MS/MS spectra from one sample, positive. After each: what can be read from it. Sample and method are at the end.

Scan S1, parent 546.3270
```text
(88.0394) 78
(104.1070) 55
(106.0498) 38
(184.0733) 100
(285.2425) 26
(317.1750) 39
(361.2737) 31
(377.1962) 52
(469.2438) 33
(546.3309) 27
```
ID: Fragments with one fitting formula: 106.0498 C3H8NO3+, 104.1070 C5H14NO+, 88.0394 C3H6NO2+. Commonly read as 104.1070 (choline), though other structures fit. It comes off at 10.3 min.

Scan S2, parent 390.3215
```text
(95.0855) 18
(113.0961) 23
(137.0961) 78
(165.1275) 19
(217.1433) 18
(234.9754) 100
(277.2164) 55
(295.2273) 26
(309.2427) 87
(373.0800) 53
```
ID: Ion formula probably C21H44NO5+. Confidence 0.64. It comes off at 10.2 min.
Peaks:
- m/z 95.0855 C7H11+
- m/z 113.0961 C7H13O+
- m/z 137.0961 C9H13O+
- m/z 165.1275 C11H17O+
- m/z 217.1433 C11H21O4+
- m/z 277.2164 C18H29O2+
- m/z 295.2273 C18H31O3+ (C3H13NO2 lost)
- m/z 309.2427 C19H33O3+ (C2H11NO2 lost)

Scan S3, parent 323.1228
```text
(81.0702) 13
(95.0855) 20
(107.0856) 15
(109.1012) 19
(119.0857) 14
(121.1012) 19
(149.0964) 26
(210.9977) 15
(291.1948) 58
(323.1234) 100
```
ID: Fragments with one fitting formula: 149.0964 C10H13O+, 121.1012 C9H13+, 119.0857 C9H11+, 109.1012 C8H13+, 107.0856 C8H11+, 95.0855 C7H11+, 81.0702 C6H9+. It comes off at 10.2 min.

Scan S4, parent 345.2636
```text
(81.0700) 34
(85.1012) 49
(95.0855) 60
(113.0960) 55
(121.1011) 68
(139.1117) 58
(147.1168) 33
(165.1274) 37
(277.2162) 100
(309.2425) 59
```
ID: Tentatively the lipid FA 18:1;O3 methyl ester (C19H36O5, [M+H]+). Confidence 0.54. It comes off at 10.1 min.
Peaks:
- m/z 81.0700 C6H9+
- m/z 85.1012 C6H13+
- m/z 95.0855 C7H11+
- m/z 113.0960 C7H13O+
- m/z 121.1011 C9H13+
- m/z 139.1117 C9H15O+
- m/z 147.1168 C11H15+
- m/z 165.1274 C11H17O+
- m/z 277.2162 C18H29O2+ (CH8O3 lost)
- m/z 309.2425 C19H33O3+ (2 H2O lost)

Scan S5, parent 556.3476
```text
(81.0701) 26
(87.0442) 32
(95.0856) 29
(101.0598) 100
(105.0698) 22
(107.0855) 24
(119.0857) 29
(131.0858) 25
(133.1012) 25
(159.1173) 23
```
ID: C29H50NO9+; most likely C29H46O9 as [M+NH4]+. No structure assigned. Confidence 0.74. It comes off at 10.1 min.
Peaks:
- m/z 81.0701 C6H9+
- m/z 87.0442 C4H7O2+
- m/z 95.0856 C7H11+
- m/z 101.0598 C5H9O2+
- m/z 105.0698 C8H9+
- m/z 107.0855 C8H11+
- m/z 119.0857 C9H11+
- m/z 131.0858 C10H11+
- m/z 133.1012 C10H13+
- m/z 159.1173 C12H15+

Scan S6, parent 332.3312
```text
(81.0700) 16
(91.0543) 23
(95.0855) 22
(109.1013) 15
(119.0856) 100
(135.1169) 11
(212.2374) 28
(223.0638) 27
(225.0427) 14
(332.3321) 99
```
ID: Ion formula probably C23H42N+. Confidence 0.88. It comes off at 10.1 min.
Peaks:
- m/z 81.0700 C6H9+
- m/z 91.0543 C7H7+
- m/z 95.0855 C7H11+
- m/z 109.1013 C8H13+
- m/z 119.0856 C9H11+
- m/z 135.1169 C10H15+
- m/z 212.2374 C14H30N+
- m/z 332.3321 C23H42N+ precursor

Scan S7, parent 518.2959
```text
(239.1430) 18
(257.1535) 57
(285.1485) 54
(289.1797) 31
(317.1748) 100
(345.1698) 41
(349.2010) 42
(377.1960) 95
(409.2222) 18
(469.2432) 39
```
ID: Ion formula C25H44NO10+; adduct and structure open. This scan alone may not settle the call. Some main peaks are unassigned, so the spectrum may be mixed. It comes off at 10.3 min.

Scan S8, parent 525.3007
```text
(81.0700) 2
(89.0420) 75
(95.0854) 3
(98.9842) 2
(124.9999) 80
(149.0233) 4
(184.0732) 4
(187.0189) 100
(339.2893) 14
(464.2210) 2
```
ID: Tentative formulas, best first: C25H50O7PS+ 0.72. If right, neutral C25H49O7PS, [M+H]+. Under C25H50O7PS+: fragment formulas: 339.2893 C21H39O3+, 149.0233 C8H5O3+, 124.9999 C2H6O4P+, 89.0420 C4H9S+. It comes off at 10.4 min.

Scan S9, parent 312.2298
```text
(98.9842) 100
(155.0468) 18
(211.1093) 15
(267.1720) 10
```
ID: C14H35NO4P+; most likely C14H31O4P as [M+NH4]+. No structure assigned. Likely class: Organic phosphoric acids and derivatives. Confidence 0.72. It comes off at 10.3 min.
Structure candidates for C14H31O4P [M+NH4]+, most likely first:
- dibutyl hexyl phosphate, CCCCCCOP(=O)(OCCCC)OCCCC, p=0.11
- butyl ethyl octyl phosphate, CCCCCCCCOP(=O)(OCC)OCCCC, p=0.04
- something else, p=0.85
Peaks:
- m/z 98.9842 H4O4P+
- m/z 155.0468 C4H12O4P+
- m/z 211.1093 C8H20O4P+
- m/z 267.1720 C12H28O4P+ (C2H7N lost)

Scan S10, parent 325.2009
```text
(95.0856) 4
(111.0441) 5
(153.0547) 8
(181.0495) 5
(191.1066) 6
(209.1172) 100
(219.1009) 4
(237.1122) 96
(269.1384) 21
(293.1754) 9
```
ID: C18H29O5+; most likely C18H28O5 as [M+H]+. No structure assigned. Confidence 0.83. It comes off at 10.2 min.
Peaks:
- m/z 111.0441 C6H7O2+
- m/z 153.0547 C8H9O3+
- m/z 181.0495 C9H9O4+
- m/z 191.1066 C12H15O2+
- m/z 209.1172 C12H17O3+
- m/z 237.1122 C13H17O4+ (C5H12O lost)
- m/z 269.1384 C14H21O5+ (C4H8 lost)
- m/z 293.1754 C17H25O4+ (CH4O lost)

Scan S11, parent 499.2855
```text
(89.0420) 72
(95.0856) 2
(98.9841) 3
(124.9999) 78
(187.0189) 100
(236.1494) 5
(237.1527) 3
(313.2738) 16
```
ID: Ion formula probably C23H48O7PS+. Confidence 0.61. It comes off at 10.2 min.
Structure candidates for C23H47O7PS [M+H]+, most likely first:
- CCCCCCCCCCCCCCCC(=O)OCC(O)COP(=O)([O-])OCC[S+](C)C (in silico), p=0.18
- something else, p=0.82
Peaks:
- m/z 89.0420 C4H9S+
- m/z 124.9999 C2H6O4P+
- m/z 313.2738 C19H37O3+

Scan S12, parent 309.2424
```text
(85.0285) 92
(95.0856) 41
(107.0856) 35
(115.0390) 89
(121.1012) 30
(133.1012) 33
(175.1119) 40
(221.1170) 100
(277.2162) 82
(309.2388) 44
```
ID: Ion formula probably C19H33O3+. Confidence 0.79. It comes off at 10.2 min.
Peaks:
- m/z 85.0285 C4H5O2+
- m/z 95.0856 C7H11+
- m/z 107.0856 C8H11+
- m/z 115.0390 C5H7O3+
- m/z 121.1012 C9H13+
- m/z 133.1012 C10H13+
- m/z 277.2162 C18H29O2+ (CH4O lost)

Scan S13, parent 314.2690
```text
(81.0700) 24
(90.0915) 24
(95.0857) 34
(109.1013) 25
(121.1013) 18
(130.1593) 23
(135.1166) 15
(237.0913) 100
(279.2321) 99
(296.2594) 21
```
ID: Ion formula C18H36NO3+; adduct and structure open. Confidence 1.00. It comes off at 10.1 min.
Peaks:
- m/z 81.0700 C6H9+
- m/z 95.0857 C7H11+
- m/z 109.1013 C8H13+
- m/z 121.1013 C9H13+
- m/z 135.1166 C10H15+
- m/z 279.2321 C18H31O2+ (H2O + NH3 lost)
- m/z 296.2594 C18H34NO2+ (H2O lost)

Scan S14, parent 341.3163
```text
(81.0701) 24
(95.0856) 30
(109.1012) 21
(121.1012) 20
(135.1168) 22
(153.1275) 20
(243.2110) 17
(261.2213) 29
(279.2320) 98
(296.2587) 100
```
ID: Ion formula probably C20H41N2O2+. This ion alone may not settle the call. Confidence 0.75. It comes off at 10.4 min.
Peaks:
- m/z 81.0701 C6H9+
- m/z 95.0856 C7H11+
- m/z 109.1012 C8H13+
- m/z 121.1012 C9H13+
- m/z 135.1168 C10H15+
- m/z 153.1275 C10H17O+
- m/z 296.2587 C18H34NO2+ (C2H7N lost)

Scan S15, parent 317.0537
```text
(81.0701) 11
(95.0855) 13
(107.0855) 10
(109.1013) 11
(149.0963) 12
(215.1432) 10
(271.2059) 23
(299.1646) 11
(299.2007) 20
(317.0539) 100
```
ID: Fragments with one fitting formula: 109.1013 C8H13+, 107.0855 C8H11+, 95.0855 C7H11+, 81.0701 C6H9+. It comes off at 10.3 min.

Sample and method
Source given for the study: environmental samples
MS platform: Q Exactive
Study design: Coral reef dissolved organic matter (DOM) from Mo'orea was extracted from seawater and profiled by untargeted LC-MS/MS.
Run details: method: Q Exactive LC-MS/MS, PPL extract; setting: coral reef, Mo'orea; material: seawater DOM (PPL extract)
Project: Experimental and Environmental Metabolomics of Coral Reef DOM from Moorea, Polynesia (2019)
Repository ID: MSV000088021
